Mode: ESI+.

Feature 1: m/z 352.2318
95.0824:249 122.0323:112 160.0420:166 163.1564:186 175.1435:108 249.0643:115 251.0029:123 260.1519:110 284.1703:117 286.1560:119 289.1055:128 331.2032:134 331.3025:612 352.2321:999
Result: Losses from the precursor: C5H8 to 284.1703. By mass alone: 163.1564 C6H19N4O+. Formula: undetermined. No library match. tR 342 s.

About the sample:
Organism or sample type: Homo sapiens
MS platform: maXis
Study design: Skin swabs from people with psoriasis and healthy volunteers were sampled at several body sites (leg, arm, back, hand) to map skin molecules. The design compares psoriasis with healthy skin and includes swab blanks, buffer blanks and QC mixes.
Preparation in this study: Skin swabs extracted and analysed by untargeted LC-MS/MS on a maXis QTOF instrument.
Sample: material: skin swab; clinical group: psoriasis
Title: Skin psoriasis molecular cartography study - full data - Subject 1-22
Keywords: Skin, Psoriasis
